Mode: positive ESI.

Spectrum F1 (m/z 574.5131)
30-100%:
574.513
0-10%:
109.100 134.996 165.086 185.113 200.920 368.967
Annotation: Ion formula C35H69NNaO3+; adduct and structure open. This ion alone may not settle the call. Eluted at 9.6 min.

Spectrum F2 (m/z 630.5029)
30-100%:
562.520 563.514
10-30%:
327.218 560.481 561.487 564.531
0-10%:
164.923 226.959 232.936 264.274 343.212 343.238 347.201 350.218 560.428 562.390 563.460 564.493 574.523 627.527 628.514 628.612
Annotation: Likely inorganic or metal-containing ion. This scan alone may not settle the call. Confidence 0.78. Eluted at 9.6 min.

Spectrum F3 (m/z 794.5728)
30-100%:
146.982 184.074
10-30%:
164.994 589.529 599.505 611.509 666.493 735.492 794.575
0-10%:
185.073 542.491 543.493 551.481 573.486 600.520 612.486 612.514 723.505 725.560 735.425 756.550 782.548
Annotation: Ion C45H81NO8P+, likely [M+H]+ of C45H80NO8P; structure open. Likely class: Glycerophospholipids. This scan alone may not settle the call. Confidence 0.84. Eluted at 9.0 min.

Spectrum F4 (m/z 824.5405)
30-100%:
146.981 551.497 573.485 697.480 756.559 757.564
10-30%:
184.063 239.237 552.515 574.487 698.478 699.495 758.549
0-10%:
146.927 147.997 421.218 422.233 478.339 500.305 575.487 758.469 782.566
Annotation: Ion formula probably C45H79NO10P+. This scan alone may not settle the call. Eluted at 9.3 min.

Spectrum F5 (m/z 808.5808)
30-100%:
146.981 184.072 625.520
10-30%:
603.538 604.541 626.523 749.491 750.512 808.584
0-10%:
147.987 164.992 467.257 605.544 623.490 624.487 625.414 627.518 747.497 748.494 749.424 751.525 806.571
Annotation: Ion formula C46H83NO8P+; adduct and structure open. Eluted at 9.3 min.

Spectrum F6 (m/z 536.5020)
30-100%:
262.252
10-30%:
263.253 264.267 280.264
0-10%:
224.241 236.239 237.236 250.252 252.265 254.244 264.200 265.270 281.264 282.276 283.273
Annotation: A weak lead: Cer 34:2;O2, C34H65NO3, [M+H]+. Confidence 0.53. Eluted at 9.0 min.

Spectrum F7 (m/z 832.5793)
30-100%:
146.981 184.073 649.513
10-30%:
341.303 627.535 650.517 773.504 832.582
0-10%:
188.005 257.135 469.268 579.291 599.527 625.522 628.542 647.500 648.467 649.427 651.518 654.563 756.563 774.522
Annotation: Losses from the precursor: C3H9N to 773.504. Fragment formulas: 773.504 C43H75NaO8P+, 146.981 C2H5NaO4P+. Ion formula probably C46H84NNaO8P+. Confidence 0.61. Eluted at 8.9 min.

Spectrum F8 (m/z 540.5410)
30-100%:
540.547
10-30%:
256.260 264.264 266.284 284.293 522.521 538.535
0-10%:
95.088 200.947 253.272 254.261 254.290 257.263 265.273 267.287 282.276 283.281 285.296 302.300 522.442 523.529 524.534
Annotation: Formula: undetermined. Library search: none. Eluted at 9.6 min.

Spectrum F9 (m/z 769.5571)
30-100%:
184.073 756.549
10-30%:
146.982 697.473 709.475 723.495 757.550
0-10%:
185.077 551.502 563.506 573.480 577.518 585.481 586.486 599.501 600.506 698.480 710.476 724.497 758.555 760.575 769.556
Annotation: Ion formula probably C43H79NO8P+. What was isolated is the M+1 isotope of that ion. Confidence 0.86. Eluted at 8.6 min.

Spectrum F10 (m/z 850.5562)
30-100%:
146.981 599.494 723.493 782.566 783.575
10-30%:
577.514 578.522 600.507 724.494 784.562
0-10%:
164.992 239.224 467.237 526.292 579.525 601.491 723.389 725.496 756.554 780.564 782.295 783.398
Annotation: Ion formula probably C45H82NNaO10P+. This ion alone may not settle the call. Confidence 0.55. Eluted at 9.3 min.

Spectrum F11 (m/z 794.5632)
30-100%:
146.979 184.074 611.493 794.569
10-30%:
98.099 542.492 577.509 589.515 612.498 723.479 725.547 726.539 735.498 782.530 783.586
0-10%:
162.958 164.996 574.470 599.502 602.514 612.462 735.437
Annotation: Ion C45H81NO8P+, likely [M+H]+ of C45H80NO8P; structure open. Likely class: Glycerophospholipids. Confidence 0.76. Eluted at 8.9 min.

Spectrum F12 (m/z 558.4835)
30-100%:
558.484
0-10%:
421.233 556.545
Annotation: Ion formula probably C36H64NO3+. This scan alone may not settle the call. Eluted at 9.0 min.

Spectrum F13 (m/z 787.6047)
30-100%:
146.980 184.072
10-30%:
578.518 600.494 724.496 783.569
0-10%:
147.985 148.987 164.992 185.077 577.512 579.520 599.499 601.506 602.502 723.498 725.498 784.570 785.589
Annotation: Ion formula probably C44H85NO8P+. What was isolated is the M+1 isotope of that ion. Confidence 0.61. Eluted at 8.9 min.

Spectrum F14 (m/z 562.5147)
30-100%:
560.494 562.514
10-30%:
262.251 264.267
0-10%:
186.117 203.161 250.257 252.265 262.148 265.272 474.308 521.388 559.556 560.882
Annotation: Ion formula C36H68NO3+; adduct and structure open. This scan alone may not settle the call. Eluted at 9.6 min.

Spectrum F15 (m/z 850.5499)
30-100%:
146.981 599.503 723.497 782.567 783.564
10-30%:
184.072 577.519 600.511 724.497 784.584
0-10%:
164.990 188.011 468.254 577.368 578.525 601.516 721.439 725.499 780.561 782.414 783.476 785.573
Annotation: Ion formula probably C45H82NNaO10P+. This ion alone may not settle the call. Confidence 0.70. Eluted at 8.7 min.

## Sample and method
Source given for the study: animalia
MS platform: maXis
Preparation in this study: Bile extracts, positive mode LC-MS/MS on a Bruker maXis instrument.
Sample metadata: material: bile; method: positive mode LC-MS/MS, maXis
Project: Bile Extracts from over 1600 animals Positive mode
